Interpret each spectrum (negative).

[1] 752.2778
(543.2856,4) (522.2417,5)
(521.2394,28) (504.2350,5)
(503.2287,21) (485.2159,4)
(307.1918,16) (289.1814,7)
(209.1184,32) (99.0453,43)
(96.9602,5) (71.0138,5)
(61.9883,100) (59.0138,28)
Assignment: Small ions: 99.0453 C5H7O2-, 59.0138 C2H3O2-. Tentative formulas, best first: C36H50NO12S2-, score 0.11. CE 27.5.

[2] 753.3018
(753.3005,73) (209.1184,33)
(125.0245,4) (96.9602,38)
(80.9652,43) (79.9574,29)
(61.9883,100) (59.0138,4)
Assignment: Tentative formulas, best first: C38H49N4O8S2-, score 0.13. CE 27.5.

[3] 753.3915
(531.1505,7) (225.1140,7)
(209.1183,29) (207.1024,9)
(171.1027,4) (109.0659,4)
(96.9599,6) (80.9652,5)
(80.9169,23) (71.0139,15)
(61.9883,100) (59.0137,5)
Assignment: Small ions: 71.0139 C3H3O2-, 59.0137 C2H3O2-. CE 27.5.

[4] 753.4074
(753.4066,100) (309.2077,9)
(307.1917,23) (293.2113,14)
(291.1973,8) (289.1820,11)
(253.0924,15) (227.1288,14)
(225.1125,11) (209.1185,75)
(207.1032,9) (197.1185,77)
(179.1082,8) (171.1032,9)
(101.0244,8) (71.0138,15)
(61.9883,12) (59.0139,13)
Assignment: Small ions: 171.1032 C9H15O3-, 101.0244 C4H5O3-, 71.0138 C3H3O2-, 59.0139 C2H3O2-. Tentative formulas, best first: C40H57N4O10-, score 0.19. CE 27.5.

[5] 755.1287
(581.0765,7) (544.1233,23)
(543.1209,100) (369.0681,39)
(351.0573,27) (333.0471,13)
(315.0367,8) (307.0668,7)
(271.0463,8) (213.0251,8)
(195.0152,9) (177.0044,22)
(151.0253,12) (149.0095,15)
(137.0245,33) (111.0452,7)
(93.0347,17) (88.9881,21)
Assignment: Small ions: 111.0452 C6H7O2-, 93.0347 C6H5O-. Possible markers: 93.0347 (phenolate). CE 27.5.

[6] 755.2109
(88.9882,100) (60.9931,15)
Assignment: Tentative formulas, best first: C27H39N4O21-, score 0.40. CE 27.5.

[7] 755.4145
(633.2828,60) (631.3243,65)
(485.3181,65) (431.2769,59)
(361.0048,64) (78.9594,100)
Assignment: Ion formula probably C39H64O12P-. CE 27.5.

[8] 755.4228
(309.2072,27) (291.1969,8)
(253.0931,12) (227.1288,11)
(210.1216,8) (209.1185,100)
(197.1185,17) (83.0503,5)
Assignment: Tentative formulas, best first: C39H63O14-, score 0.85. Assuming C39H63O14-: fragment formulas: 309.2072 C18H29O4-, 291.1969 C18H27O3-, 253.0931 C9H17O8-, 227.1288 C12H19O4-, 209.1185 C12H17O3-, 197.1185 C11H17O3-, 83.0503 C5H7O-. CE 27.5.

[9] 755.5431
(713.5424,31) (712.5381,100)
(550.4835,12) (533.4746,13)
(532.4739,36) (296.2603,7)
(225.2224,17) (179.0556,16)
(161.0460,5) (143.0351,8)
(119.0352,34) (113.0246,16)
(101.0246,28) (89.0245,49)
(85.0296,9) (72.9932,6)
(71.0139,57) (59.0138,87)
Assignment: Losses from the precursor: HNCO to 712.5381. Tentative formulas, best first: C41H75N2O10-, score 0.80. The first would be C39H72N2O8 as [M+CH3COO]-. Assuming C41H75N2O10-: fragments: 712.5381 C40H74NO9-, 550.4835 C34H64NO4-, 532.4739 C34H62NO3-, 296.2603 C18H34NO2-, 225.2224 C15H29O-, 179.0556 C6H11O6-, 161.0460 C6H9O5-, 143.0351 C6H7O4-, 119.0352 C4H7O4-, 113.0246 C5H5O3-, 101.0246 C4H5O3-, 89.0245 C3H5O3-, 85.0296 C4H5O2-, 72.9932 C2HO3-, 71.0139 C3H3O2-, 59.0138 C2H3O2-. CE 27.5.

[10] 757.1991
(451.1247,29)(C21H23O11-) (305.0667,45)(C15H13O7-)
(290.0748,11) (289.0719,100)(C15H13O6-)
(245.0820,17)(C14H13O4-) (219.0662,6)(C12H11O4-)
(203.0717,11)(C12H11O3-) (179.0351,10)(C9H7O4-)
(167.0350,11)(C8H7O4-) (165.0191,15)(C8H5O4-)
(161.0246,10)(C9H5O3-) (151.0403,7)(C8H7O3-)
(139.0399,9)(C7H7O3-) (137.0244,35)(C7H5O3-)
(125.0245,51)(C6H5O3-) (123.0451,10)(C7H7O2-)
(109.0296,20)(C6H5O2-) (57.0344,6)(C3H5O-)
Assignment: Ion formula probably C36H37O18-. CE 27.5.

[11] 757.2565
(355.1037,14)(C16H19O9-) (194.0540,7)
(193.0507,100)(C10H9O4-) (178.0273,28)(C9H6O4-•)
(149.0610,13)(C9H9O2-) (137.0246,7)(C7H5O3-)
(134.0375,42)(C8H6O2-•)
Assignment: Ion formula probably C34H45O19-. CE 27.5.

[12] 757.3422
(671.3292,9) (653.3187,6)
(461.2025,11)(C21H33O11-) (253.0928,11)(C9H17O8-)
(227.1288,18)(C12H19O4-) (225.1134,29)(C12H17O4-)
(210.1217,9) (209.1185,100)(C12H17O3-)
(207.1028,50)(C12H15O3-) (163.1131,12)(C11H15O-)
(109.0660,16)(C7H9O-) (101.0246,5)(C4H5O3-)
(83.0501,5)(C5H7O-) (82.9543,19)(ClO3-)
(71.0139,16)(C3H3O2-) (69.1002,9)
(61.9884,15) (59.0139,6)(C2H3O2-)
Assignment: Ion formula probably C34H58ClO16-. CE 27.5.

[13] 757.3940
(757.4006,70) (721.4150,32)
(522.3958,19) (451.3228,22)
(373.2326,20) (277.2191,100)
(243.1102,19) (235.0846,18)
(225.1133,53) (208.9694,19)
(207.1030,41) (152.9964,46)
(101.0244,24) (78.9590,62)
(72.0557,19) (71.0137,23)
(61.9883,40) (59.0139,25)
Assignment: Small ions: 101.0244 C4H5O3-, 71.0137 C3H3O2-, 59.0139 C2H3O2-. CE 27.5.

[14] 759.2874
(519.2028,36)(C30H31O8-) (489.1934,23)(C29H29O7-)
(474.1698,17)(C28H26O7-•) (471.1438,12)
(459.1446,21)(C27H23O7-) (223.0980,23)(C12H15O4-)
(180.0791,16)(C10H12O3-•) (179.0563,22)(C6H11O6-)
(161.0452,7)(C6H9O5-) (143.0352,10)(C6H7O4-)
(119.0351,40)(C4H7O4-) (113.0246,29)(C5H5O3-)
(101.0245,32)(C4H5O3-) (89.0246,100)(C3H5O3-)
(85.0297,10)(C4H5O2-) (71.0139,75)(C3H3O2-)
(61.9883,9) (59.0138,85)(C2H3O2-)
Assignment: Ion C38H47O16-, likely [M-H]- of C38H48O16; structure open. CE 27.5.

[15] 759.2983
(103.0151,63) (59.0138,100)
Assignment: Small ions: 59.0138 C2H3O2-. Tentative formulas, best first: C37H47N2O15-, score 0.23. CE 27.5.

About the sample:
Source given for the study: Schisandra chinensis
Acquired on: Q Exactive
Project: Reference metabolome of Schisandra chinensis, several tissues, redundant spectra removed
